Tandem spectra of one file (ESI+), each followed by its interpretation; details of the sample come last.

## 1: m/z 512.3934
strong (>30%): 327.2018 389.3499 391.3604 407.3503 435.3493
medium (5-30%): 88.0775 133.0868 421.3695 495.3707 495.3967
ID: The ion is C29H54NO6+. This scan alone may not settle the call. Retention 5.0 min.

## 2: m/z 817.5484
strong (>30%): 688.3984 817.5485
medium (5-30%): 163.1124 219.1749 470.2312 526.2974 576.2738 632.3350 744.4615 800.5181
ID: Best ion formula, uncertain: C48H73N4O7+. This scan alone may not settle the call. Retention 5.0 min.
Assigned peaks: 163.1124 C11H15O+; 219.1749 C15H23O+; 470.2312 C25H32N3O6+; 526.2974 C34H40NO4+; 576.2738 C32H38N3O7+; 632.3350 C36H46N3O7+; 688.3984 C40H54N3O7+; 744.4615 C44H62N3O7+; 817.5485 C48H73N4O7+ precursor

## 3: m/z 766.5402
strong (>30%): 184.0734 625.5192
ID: The ion is C43H77NO8P+. Retention 6.6 min.

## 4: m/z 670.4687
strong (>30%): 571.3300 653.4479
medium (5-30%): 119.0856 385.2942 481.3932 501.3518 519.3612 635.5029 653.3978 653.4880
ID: Fragments with one fitting formula: 119.0856 C9H11+. No confident formula. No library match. Retention 5.1 min.

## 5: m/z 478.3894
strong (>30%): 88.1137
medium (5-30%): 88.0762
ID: Best ion formula, uncertain: C29H52NO4+. This scan alone may not settle the call. Retention 4.1 min.

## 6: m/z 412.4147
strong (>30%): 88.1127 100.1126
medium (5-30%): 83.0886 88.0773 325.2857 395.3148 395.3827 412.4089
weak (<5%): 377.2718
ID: The ion is C26H54NO2+. This scan alone may not settle the call. Retention 4.0 min.
Assigned peaks: 88.1127 C5H14N+; 100.1126 C6H14N+

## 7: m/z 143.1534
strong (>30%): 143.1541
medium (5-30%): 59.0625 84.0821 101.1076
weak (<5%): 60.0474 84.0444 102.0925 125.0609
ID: Likely formula C8H18N2 ([M+H]+, ion C8H19N2+). Retention 7.4 min.

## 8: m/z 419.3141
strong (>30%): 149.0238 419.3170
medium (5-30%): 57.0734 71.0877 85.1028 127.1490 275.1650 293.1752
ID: [M+H]+ of C26H42O4; probably Diisononyl phthalate, CC(C)CCCCCCOC(=O)c1ccccc1C(=O)OCCCCCCC(C)C or a near isomer. Class: Benzene and substituted derivatives. Retention 4.8 min.
Possible structures for C26H42O4 [M+H]+ (probability): Diisononyl phthalate, CC(C)CCCCCCOC(=O)c1ccccc1C(=O)OCCCCCCC(C)C, p=76%; Bis(3,5,5-trimethylhexyl) phthalate, CC(CCOC(=O)c1ccccc1C(=O)OCCC(C)CC(C)(C)C)CC(C)(C)C, p=8%; not listed, p=16%
Assigned peaks: 127.1490 C9H19+; 149.0238 C8H5O3+; 275.1650 C17H23O3+; 293.1752 C17H25O4+; 419.3170 C26H43O4+ precursor

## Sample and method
Run type: pooled QC
Method: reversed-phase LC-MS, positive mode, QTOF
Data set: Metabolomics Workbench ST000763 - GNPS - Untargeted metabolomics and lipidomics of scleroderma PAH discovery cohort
